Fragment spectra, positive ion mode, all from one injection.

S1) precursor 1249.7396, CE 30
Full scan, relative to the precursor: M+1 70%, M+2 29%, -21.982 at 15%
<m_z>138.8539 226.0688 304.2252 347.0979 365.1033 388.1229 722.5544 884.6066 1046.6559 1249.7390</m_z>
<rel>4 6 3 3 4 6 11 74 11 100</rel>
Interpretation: Losses from the precursor: C8H13NO5 to 1046.6559. Tentatively CCCCCCCCCCCCCC=CC(O)C(COC1OC(CO)C(OC2OC(CO)C(OC3OC(CO)C(O)C(O)C3NC(C)=O)C(OC3OC(CO)C(O)C(O)C3O)C2O)C(O)C1O)NC(=O)CCCCCCCCCCCCCCC or a related isomer (C60H110N2O23, [M+Na]+). Class: Sphingolipids. Eluted at 4.3 min.

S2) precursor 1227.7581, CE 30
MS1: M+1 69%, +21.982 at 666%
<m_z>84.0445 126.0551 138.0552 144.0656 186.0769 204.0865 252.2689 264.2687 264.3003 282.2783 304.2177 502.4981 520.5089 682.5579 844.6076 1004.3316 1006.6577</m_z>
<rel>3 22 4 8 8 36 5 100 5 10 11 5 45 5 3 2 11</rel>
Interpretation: Tentatively CCCCCCCCCCCCCC=CC(O)C(COC1OC(CO)C(OC2OC(COC3OC(CO)C(O)C(O)C3NC(C)=O)C(O)C(OC3OC(CO)C(O)C(O)C3O)C2O)C(O)C1O)NC(=O)CCCCCCCCCCCCCCC or a related isomer (C60H110N2O23, [M+H]+). Class: Sphingolipids. Eluted at 4.3 min.
Possible structures for C60H110N2O23 [M+H]+ (probability): Gb4Cer d18:1/16:0, CCCCCCCCCCCCCC=CC(O)C(COC1OC(CO)C(OC2OC(CO)C(OC3OC(CO)C(O)C(OC4OC(CO)C(O)C(O)C4NC(C)=O)C3O)C(O)C2O)C(O)C1O)NC(=O)CCCCCCCCCCCCCCC, p=0.22 | iGb4Cer d18:1/16:0, CCCCCCCCCCCCCC=CC(O)C(COC1OC(CO)C(OC2OC(CO)C(O)C(OC3OC(CO)C(O)C(OC4OC(CO)C(O)C(O)C4NC(C)=O)C3O)C2O)C(O)C1O)NC(=O)CCCCCCCCCCCCCCC, p=0.04 | CCCCCCCCCCCCCC=CC(O)C(COC1OC(CO)C(OC2OC(CO)C(OC3OC(CO)C(O)C(O)C3NC(C)=O)C(OC3OC(CO)C(O)C(O)C3O)C2O)C(O)C1O)NC(=O)CCCCCCCCCCCCCCC, p=0.04 | CCCCCCCCCCCCCC=CC(O)C(COC1OC(CO)C(OC2OC(COC3OC(CO)C(O)C(O)C3NC(C)=O)C(O)C(OC3OC(CO)C(O)C(O)C3O)C2O)C(O)C1O)NC(=O)CCCCCCCCCCCCCCC, p=0.04 | not listed, p=0.66

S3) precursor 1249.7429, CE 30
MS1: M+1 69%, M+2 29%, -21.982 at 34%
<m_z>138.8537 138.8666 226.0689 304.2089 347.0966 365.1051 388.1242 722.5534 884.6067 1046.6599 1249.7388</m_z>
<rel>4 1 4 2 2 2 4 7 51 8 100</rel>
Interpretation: Losses from the precursor: C8H13NO5 to 1046.6599. Tentatively CCCCCCCCCCCCCC=CC(O)C(COC1OC(CO)C(OC2OC(CO)C(OC3OC(CO)C(O)C(O)C3NC(C)=O)C(OC3OC(CO)C(O)C(O)C3O)C2O)C(O)C1O)NC(=O)CCCCCCCCCCCCCCC or a related isomer (C60H110N2O23, [M+Na]+). Class: Sphingolipids. Eluted at 4.4 min.

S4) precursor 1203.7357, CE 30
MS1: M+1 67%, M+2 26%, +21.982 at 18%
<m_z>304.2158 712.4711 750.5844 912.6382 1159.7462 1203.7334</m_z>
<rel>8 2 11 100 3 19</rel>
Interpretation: Ion C59H108N2NaO21+, likely [M+Na]+ of C59H108N2O21; structure open. Eluted at 4.6 min.

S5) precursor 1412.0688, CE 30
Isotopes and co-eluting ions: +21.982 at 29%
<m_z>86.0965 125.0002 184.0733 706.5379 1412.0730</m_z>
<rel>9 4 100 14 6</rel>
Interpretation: Best ion formula, uncertain: C76H153N2O16P2+. Eluted at 4.7 min.

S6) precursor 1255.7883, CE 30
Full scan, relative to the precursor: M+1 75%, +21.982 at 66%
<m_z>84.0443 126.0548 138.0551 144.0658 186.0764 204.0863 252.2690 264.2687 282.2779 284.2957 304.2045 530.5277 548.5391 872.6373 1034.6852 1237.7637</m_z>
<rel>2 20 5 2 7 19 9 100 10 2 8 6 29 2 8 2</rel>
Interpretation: Tentatively GA1 d18:1/18:0, CCCCCCCCCCCCCC=CC(O)C(COC1OC(CO)C(OC2OC(CO)C(OC3OC(CO)C(O)C(OC4OC(CO)C(O)C(O)C4O)C3NC(C)=O)C(O)C2O)C(O)C1O)NC(=O)CCCCCCCCCCCCCCCCC or a related isomer (C62H114N2O23, [M+H]+). Class: Sphingolipids. Eluted at 5.0 min.

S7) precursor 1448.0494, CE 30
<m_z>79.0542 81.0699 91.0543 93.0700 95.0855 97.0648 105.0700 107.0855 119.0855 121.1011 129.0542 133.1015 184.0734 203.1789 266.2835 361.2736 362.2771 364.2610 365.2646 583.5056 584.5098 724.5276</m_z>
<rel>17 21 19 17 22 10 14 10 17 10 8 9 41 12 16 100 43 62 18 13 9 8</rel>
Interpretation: Fragments with one fitting formula: 95.0855 C7H11+, 91.0543 C7H7+, 81.0699 C6H9+. Eluted at 5.2 min.

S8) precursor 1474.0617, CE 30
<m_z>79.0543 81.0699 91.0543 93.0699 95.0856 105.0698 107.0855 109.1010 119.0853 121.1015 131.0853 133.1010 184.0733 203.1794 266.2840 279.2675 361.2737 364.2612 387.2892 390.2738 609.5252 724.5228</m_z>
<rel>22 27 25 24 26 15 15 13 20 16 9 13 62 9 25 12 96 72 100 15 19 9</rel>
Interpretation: Fragments with one fitting formula: 95.0856 C7H11+, 91.0543 C7H7+, 81.0699 C6H9+. Eluted at 5.3 min.

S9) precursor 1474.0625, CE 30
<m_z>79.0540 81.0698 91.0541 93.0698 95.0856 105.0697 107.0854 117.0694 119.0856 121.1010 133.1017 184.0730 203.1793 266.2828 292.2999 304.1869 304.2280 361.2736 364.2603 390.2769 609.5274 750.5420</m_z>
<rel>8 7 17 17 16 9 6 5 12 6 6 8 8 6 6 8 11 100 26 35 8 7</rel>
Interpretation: Fragments with one fitting formula: 95.0856 C7H11+, 93.0698 C7H9+, 91.0541 C7H7+. Eluted at 5.3 min.

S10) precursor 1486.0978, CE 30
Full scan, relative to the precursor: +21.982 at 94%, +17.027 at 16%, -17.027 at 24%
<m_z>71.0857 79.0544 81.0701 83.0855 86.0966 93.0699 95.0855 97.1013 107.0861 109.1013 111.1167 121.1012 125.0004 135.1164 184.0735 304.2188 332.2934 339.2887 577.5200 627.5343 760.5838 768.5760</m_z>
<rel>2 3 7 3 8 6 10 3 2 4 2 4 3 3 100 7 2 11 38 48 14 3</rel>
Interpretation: Fragments with one fitting formula: 95.0855 C7H11+, 86.0966 C5H12N+, 81.0701 C6H9+. Eluted at 5.5 min.

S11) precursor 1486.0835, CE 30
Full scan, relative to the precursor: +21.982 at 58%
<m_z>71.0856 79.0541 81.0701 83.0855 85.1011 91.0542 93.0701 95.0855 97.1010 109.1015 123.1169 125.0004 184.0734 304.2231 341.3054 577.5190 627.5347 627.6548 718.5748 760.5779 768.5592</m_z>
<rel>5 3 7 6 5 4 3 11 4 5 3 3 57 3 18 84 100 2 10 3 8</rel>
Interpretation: Fragments with one fitting formula: 95.0855 C7H11+, 83.0855 C6H11+, 81.0701 C6H9+. Eluted at 5.6 min.

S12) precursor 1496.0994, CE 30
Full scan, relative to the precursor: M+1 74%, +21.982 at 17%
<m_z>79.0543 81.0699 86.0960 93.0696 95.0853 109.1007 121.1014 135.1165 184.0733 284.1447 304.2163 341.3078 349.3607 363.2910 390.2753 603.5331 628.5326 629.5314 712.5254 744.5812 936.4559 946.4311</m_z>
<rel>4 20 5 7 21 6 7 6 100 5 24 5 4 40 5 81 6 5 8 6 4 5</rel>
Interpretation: Fragments with one fitting formula: 121.1014 C9H13+, 95.0853 C7H11+, 81.0699 C6H9+. Eluted at 5.6 min.

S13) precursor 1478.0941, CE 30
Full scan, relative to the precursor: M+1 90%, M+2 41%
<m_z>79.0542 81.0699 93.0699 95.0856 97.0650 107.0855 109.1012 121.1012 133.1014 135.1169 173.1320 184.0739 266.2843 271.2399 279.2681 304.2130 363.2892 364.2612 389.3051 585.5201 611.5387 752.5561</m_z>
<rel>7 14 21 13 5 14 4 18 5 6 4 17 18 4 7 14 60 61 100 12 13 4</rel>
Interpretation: Fragments with one fitting formula: 121.1012 C9H13+, 107.0855 C8H11+, 93.0699 C7H9+. Eluted at 5.7 min.

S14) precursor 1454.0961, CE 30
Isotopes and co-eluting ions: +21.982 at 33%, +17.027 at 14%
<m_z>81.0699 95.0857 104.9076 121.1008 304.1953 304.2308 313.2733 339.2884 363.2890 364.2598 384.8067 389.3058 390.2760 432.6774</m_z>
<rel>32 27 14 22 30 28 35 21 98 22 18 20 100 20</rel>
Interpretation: Fragments with one fitting formula: 121.1008 C9H13+, 95.0857 C7H11+, 81.0699 C6H9+. Eluted at 5.8 min.

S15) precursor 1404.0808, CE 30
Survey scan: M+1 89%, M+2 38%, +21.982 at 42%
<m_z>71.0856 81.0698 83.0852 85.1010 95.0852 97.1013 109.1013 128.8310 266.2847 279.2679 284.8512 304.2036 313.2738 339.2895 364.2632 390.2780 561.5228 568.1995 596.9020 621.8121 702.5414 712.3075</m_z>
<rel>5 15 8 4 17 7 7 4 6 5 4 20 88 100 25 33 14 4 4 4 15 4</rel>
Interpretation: Fragments with one fitting formula: 95.0852 C7H11+, 83.0852 C6H11+, 81.0698 C6H9+. Eluted at 5.8 min.

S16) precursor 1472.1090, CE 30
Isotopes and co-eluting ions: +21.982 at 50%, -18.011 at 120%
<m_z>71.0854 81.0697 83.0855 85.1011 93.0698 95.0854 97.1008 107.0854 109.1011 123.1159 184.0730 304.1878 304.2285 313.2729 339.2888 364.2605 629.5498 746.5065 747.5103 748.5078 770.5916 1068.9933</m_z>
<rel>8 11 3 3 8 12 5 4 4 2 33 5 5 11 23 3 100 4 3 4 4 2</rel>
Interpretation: Fragments with one fitting formula: 95.0854 C7H11+, 81.0697 C6H9+, 71.0854 C5H11+. Eluted at 5.9 min.

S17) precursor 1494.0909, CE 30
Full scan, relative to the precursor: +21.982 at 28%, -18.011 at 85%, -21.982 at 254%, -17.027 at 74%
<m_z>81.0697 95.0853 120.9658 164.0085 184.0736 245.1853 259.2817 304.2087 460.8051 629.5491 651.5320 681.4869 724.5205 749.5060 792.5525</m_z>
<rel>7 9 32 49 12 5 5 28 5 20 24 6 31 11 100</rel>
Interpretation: Fragments with one fitting formula: 95.0853 C7H11+, 81.0697 C6H9+. Eluted at 5.9 min.

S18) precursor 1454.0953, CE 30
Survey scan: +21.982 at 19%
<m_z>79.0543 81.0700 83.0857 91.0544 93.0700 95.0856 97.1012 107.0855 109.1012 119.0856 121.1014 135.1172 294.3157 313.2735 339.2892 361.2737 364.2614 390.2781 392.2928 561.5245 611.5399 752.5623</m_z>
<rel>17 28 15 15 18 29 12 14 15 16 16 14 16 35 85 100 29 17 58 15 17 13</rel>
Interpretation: Fragments with one fitting formula: 95.0856 C7H11+, 93.0700 C7H9+, 81.0700 C6H9+. Eluted at 5.9 min.

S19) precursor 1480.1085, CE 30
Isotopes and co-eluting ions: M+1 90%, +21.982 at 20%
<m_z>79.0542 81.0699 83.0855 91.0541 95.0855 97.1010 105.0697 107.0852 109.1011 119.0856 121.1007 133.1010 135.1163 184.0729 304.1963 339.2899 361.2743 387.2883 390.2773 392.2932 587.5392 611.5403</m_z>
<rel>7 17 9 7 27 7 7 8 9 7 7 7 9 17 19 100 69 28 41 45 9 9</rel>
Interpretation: Fragments with one fitting formula: 109.1011 C8H13+, 95.0855 C7H11+, 81.0699 C6H9+. Eluted at 5.9 min.

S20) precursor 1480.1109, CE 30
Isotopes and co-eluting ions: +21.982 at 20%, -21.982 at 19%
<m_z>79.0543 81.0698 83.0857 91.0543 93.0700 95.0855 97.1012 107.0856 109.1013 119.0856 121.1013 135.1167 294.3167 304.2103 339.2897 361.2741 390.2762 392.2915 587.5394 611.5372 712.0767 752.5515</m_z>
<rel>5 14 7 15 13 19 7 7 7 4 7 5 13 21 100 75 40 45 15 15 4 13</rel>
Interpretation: Fragments with one fitting formula: 95.0855 C7H11+, 91.0543 C7H7+, 81.0698 C6H9+. Eluted at 6.0 min.

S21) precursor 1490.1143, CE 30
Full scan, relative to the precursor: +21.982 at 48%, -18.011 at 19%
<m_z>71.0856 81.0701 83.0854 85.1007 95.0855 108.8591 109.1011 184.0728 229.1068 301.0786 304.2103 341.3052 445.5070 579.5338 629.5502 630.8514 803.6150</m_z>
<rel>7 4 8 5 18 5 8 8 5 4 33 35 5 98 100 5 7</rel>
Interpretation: Fragments with one fitting formula: 109.1011 C8H13+, 95.0855 C7H11+, 83.0854 C6H11+. Eluted at 6.1 min.

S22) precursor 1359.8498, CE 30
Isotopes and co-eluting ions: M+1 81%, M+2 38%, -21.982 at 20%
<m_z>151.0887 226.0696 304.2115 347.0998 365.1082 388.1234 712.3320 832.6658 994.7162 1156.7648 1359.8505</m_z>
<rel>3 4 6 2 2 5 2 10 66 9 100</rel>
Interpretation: Tentatively CCCCCCCCC=CCCCCCCCCCCCCCC(=O)NC(COC1OC(CO)C(OC2OC(CO)C(O)C(OC3OC(CO)C(O)C(OC4OC(CO)C(O)C(O)C4O)C3NC(C)=O)C2O)C(O)C1O)C(O)C=CCCCCCCCCCCCCC or a related isomer (C68H124N2O23, [M+Na]+). Class: Sphingolipids. Eluted at 6.1 min.

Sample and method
Species: Homo sapiens
MS platform: Thermo Q Exactive HF hybrid Orbitrap
Sample metadata: treatment: fatty acid supplementation; genotype: HADHA mutant; time: 6 days; method: reversed phase C18, positive mode; material: iPSC-derived cardiomyocytes; mass range: highmz
Project: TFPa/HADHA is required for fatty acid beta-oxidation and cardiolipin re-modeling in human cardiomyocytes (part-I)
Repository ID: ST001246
